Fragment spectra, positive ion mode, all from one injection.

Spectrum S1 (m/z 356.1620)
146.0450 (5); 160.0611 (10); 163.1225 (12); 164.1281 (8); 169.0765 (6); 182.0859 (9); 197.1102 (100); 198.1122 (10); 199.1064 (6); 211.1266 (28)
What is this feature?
Candidate ion formulas, none certain: C16H26N3O4S+ (score 0.32, explains 97%). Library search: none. RT 4.8 min.

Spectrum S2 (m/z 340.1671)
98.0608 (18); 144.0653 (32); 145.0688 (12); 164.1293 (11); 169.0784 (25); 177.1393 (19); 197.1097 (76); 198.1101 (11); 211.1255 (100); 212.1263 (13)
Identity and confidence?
Ion formula probably C19H22N3O3+. This scan alone may not settle the call. RT 5.1 min.
Annotated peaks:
  211.1255: C14H15N2+
  197.1097: C13H13N2+
  177.1393: C11H17N2+
  144.0653: C6H10NO3+
  98.0608: C5H8NO+

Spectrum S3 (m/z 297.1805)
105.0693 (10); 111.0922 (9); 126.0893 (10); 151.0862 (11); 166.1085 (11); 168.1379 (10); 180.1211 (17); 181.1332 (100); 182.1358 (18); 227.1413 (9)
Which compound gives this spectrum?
By mass alone: 111.0922 C6H11N2+. Candidate ion formulas, none certain: C15H25N2O4+ (score 0.26, explains 73%). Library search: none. RT 5.5 min.

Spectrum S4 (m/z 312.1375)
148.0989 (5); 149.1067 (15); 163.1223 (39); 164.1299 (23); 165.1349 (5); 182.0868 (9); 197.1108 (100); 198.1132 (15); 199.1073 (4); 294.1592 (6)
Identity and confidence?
C14H22N3O3S+; most likely C14H21N3O3S as [M+H]+. No structure assigned. RT 4.8 min.
Annotated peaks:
  199.1073: C9H15N2O3+
  197.1108: C10H17N2S+
  164.1299: C7H18NO3+
  163.1223: C10H15N2+
  149.1067: C9H13N2+

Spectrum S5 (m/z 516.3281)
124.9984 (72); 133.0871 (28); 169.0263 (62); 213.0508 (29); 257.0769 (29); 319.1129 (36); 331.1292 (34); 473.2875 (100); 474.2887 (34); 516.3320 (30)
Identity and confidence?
No formula scored well. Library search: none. RT 5.8 min.

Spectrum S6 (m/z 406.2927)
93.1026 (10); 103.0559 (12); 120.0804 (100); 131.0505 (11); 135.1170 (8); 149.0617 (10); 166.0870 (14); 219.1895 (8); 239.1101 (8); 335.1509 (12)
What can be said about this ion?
Ion formula probably C24H40NO4+. RT 6.2 min.
Structure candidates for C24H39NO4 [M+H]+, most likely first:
  CCCCCCCCCCCCC(O)CC(=O)NC(Cc1ccccc1)C(=O)O (in silico), p=0.08
  3-phenyl-2-(tetradecoxycarbonylamino)propanoic acid, CCCCCCCCCCCCCCOC(=O)NC(Cc1ccccc1)C(=O)O, p=0.06
  other, p=0.86
Annotated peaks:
  166.0870: C9H12NO2+
  149.0617: C9H9O2+
  135.1170: C10H15+
  131.0505: C9H7O+
  120.0804: C8H10N+
  103.0559: C8H7+

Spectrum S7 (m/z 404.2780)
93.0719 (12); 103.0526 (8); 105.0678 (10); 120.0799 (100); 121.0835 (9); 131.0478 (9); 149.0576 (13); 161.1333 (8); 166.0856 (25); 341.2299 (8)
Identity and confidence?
Ion formula probably C24H38NO4+. RT 6.4 min.
Annotated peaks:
  166.0856: C9H12NO2+
  161.1333: C12H17+
  131.0478: C9H7O+
  120.0799: C8H10N+
  103.0526: C8H7+

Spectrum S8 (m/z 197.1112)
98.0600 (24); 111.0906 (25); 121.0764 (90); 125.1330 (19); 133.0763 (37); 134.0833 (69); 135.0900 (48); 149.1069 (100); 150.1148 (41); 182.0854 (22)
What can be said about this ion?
Neutral losses: CH4S to 149.1069. Candidate ion formulas, none certain: C10H17N2S+ (score 0.38, explains 73%). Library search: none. RT 4.8 min.

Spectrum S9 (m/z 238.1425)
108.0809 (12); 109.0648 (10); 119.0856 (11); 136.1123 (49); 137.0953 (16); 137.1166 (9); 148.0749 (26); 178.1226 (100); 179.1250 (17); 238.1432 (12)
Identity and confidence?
C13H20NO3+; most likely C13H19NO3 as [M+H]+. No structure assigned. RT 5.0 min.
Annotated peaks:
  238.1432: C13H20NO3+ (precursor)
  178.1226: C11H16NO+
  148.0749: C9H10NO+
  137.0953: C9H13O+
  136.1123: C9H14N+
  119.0856: C9H11+
  109.0648: C7H9O+
  108.0809: C7H10N+

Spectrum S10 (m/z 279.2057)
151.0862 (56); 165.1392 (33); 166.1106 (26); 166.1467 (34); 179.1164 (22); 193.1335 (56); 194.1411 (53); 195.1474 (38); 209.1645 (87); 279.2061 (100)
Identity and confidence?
Candidate ion formulas, none certain: C16H27N2O2+ (score 0.37, explains 85%). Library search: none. RT 5.7 min.

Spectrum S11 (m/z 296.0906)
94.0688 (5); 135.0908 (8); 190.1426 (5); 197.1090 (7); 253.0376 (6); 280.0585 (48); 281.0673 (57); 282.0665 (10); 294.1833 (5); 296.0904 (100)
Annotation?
Candidate ion formulas, none certain: C10H19NO7P+ (score 0.11, explains 55%). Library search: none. RT 5.4 min.

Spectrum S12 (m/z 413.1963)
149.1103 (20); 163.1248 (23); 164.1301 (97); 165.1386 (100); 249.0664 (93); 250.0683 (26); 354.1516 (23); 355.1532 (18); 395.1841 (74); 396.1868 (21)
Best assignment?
Neutral losses: H2O to 395.1841. No formula scored well. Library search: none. RT 6.6 min.

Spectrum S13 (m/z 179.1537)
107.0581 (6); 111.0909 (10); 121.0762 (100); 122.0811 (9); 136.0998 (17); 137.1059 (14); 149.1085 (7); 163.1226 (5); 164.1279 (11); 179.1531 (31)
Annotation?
C11H19N2+; most likely C11H18N2 as [M+H]+. No structure assigned. RT 5.5 min.
Annotated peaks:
  179.1531: C11H19N2+ (precursor)
  163.1226: C10H15N2+
  149.1085: C9H13N2+
  137.1059: C8H13N2+
  121.0762: C7H9N2+
  111.0909: C6H11N2+

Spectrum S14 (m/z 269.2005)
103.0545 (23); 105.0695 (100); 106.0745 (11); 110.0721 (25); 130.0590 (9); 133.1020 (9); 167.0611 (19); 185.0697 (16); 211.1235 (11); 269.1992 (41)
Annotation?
Candidate ion formulas, none certain: C18H25N2+ (score 0.22, explains 42%). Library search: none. RT 4.7 min.

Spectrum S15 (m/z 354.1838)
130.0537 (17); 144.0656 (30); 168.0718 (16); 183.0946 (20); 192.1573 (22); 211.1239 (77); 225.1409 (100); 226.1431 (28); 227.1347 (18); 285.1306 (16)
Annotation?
Ion formula probably C19H29ClNO3+. RT 5.4 min.
Structure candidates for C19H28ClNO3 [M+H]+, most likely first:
  Makalikone ester, C=C(CC=CC=CCl)CC(OC(=O)C1CCC(=O)N1C)C(C)(C)C, p=0.40
  other, p=0.60
Annotated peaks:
  225.1409: C14H22Cl+
  211.1239: C13H20Cl+
  192.1573: C9H22NO3+
  183.0946: C11H16Cl+
  144.0656: C6H10NO3+

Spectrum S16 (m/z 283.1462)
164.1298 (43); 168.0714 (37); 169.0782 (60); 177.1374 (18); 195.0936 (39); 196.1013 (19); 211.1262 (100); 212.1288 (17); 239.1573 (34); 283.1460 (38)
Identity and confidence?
Neutral losses: CO2 to 239.1573. Candidate ion formulas, none certain: C14H23N2O2S+ (score 0.12, explains 93%). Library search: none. RT 6.0 min.

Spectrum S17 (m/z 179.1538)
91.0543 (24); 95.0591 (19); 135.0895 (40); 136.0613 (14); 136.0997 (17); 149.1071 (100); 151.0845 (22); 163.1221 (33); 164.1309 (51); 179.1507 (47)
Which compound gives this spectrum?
C11H19N2+; most likely C11H18N2 as [M+H]+. No structure assigned. RT 6.1 min.
Structure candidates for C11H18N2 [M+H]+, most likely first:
  6-tert-butyl-N,N-dimethylpyridin-2-amine, CN(C)c1cccc(C(C)(C)C)n1, p=0.13
  Cc1cnc(C)c(CCC(C)C)n1, p=0.06
  2,5-Dimethyl-3-(2-methylbutyl)pyrazine, CCC(C)Cc1nc(C)cnc1C, p=0.03
  other, p=0.78
Annotated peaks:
  163.1221: C10H15N2+
  149.1071: C9H13N2+
  95.0591: C5H7N2+
  91.0543: C7H7+

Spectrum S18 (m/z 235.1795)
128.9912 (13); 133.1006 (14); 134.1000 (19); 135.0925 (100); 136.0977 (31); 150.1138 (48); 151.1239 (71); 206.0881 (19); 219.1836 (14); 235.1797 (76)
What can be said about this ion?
By mass alone: 151.1239 C9H15N2+. Candidate ion formulas, none certain: C14H23N2O+ (score 0.21, explains 45%). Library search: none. RT 5.6 min.

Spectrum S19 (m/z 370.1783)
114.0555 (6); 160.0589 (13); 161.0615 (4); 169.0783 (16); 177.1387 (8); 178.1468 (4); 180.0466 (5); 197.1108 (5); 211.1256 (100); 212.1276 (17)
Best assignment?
By mass alone: 114.0555 C5H8NO2+. Candidate ion formulas, none certain: C17H28N3O4S+ (score 0.11, explains 94%). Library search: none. RT 5.0 min.

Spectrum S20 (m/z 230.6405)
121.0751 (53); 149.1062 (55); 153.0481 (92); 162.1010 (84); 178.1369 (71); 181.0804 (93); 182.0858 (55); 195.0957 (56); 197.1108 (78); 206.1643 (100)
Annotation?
No formula scored well. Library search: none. RT 7.2 min.

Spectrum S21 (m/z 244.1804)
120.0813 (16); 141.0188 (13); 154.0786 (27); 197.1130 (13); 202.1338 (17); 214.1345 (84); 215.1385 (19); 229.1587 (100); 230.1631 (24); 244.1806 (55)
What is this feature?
Neutral losses: C3H6 to 202.1338. Candidate ion formulas, none certain: C15H22N3+ (score 0.32, explains 55%). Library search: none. RT 7.0 min.

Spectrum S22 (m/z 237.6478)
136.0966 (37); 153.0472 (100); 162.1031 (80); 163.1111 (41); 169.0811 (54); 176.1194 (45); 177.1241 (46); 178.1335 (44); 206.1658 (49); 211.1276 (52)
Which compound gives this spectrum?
No formula scored well. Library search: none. RT 7.3 min.

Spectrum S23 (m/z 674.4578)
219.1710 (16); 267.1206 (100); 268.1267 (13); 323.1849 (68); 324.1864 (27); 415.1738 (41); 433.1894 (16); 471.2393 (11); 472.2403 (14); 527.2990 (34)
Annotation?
[M+NH4]+ of C39H60O8, probably CC(C)(C)c1cc(CCC(=O)OCC(CO)(CO)COC(=O)CCc2cc(C(C)(C)C)c(O)c(C(C)(C)C)c2)cc(C(C)(C)C)c1O. RT 8.3 min.
Structure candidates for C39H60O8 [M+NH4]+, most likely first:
  CC(C)(C)c1cc(CCC(=O)OCC(CO)(CO)COC(=O)CCc2cc(C(C)(C)C)c(O)c(C(C)(C)C)c2)cc(C(C)(C)C)c1O, p=0.75
  other, p=0.25
Annotated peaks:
  433.1894: C23H29O8+
  323.1849: C18H27O5+
  267.1206: C14H19O5+

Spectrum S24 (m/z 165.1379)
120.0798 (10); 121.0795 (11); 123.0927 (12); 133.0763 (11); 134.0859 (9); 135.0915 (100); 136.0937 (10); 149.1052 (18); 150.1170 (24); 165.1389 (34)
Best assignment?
C10H17N2+; most likely C10H16N2 as [M+H]+. No structure assigned. RT 5.0 min.
Structure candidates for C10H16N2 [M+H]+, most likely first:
  1-N,1-N,4-N,4-N-tetramethylbenzene-1,4-diamine, CN(C)c1ccc(N(C)C)cc1, p=0.11
  Triethylpyrazine, CCc1cnc(CC)c(CC)n1, p=0.05
  3,5-Dimethyl-2-isobutylpyrazine, Cc1cnc(CC(C)C)c(C)n1, p=0.04
  other, p=0.80
Annotated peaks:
  165.1389: C10H17N2+ (precursor)
  135.0915: C8H11N2+
  123.0927: C7H11N2+
  120.0798: C8H10N+

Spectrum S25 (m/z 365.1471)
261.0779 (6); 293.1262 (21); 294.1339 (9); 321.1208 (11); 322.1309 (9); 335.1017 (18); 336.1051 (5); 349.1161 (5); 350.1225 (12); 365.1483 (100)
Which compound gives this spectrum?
Candidate ion formulas, none certain: C19H20F3N2O2+ (score 0.64, explains 96%); C16H21N4O6+ (score 0.19, explains 97%). Top candidate: [M+H]+ of C19H19F3N2O2. Under C19H20F3N2O2+: fragments: 349.1161 C18H16F3N2O2+, 335.1017 C17H14F3N2O2+, 321.1208 C17H16F3N2O+, 293.1262 C16H16F3N2+. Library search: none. RT 5.5 min.

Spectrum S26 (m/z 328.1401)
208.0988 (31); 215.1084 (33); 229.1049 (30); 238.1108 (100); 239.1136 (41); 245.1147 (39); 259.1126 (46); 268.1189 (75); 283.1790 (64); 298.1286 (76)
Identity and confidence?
Neutral losses: CH2O to 298.1286, C2H4O2 to 268.1189. No formula scored well. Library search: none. RT 5.2 min.

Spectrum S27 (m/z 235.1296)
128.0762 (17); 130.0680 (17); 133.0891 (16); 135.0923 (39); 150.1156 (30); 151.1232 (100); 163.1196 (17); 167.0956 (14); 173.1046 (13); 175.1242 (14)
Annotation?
No formula scored well. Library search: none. RT 5.6 min.

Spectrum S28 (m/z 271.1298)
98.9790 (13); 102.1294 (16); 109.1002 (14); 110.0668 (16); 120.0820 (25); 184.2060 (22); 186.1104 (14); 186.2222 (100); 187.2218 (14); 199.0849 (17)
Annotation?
By mass alone: 102.1294 C6H16N+. No formula scored well. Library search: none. RT 6.2 min.

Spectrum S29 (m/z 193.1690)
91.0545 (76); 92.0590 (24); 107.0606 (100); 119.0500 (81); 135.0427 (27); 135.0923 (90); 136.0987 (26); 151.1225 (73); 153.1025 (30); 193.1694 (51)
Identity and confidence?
Ion formula probably C12H21N2+. RT 6.0 min.
Structure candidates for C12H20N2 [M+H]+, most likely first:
  1-N,4-N-di(propan-2-yl)benzene-1,4-diamine, CC(C)Nc1ccc(NC(C)C)cc1, p=0.10
  2,5-Diisobutylpyrazine, CC(C)Cc1cnc(CC(C)C)cn1, p=0.08
  2,3,5-Trimethyl-6-(2-methylbutyl)pyrazine, CCC(C)Cc1nc(C)c(C)nc1C, p=0.06
  Pyrazine, trimethyl(3-methylbutyl)-, Cc1nc(C)c(CCC(C)C)nc1C, p=0.04
  other, p=0.72
Annotated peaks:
  193.1694: C12H21N2+ (precursor)
  151.1225: C9H15N2+
  135.0923: C8H11N2+
  107.0606: C6H7N2+
  91.0545: C7H7+

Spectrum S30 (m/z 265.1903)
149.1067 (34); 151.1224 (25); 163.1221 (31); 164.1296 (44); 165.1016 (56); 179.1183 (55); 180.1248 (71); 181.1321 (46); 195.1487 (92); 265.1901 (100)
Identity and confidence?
Ion formula probably C15H25N2O2+. RT 5.1 min.
Annotated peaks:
  265.1901: C15H25N2O2+ (precursor)
  195.1487: C11H19N2O+
  181.1321: C10H17N2O+
  179.1183: C10H15N2O+
  165.1016: C9H13N2O+
  163.1221: C10H15N2+
  151.1224: C9H15N2+
  149.1067: C9H13N2+

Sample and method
Source given for the study: environmental samples
Mass spectrometer: maXis
Preparation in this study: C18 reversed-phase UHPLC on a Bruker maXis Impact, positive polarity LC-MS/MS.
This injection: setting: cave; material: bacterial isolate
Project: Cave Bacteria Metabolic Profiling
Tags: Cave Bacteria
Repository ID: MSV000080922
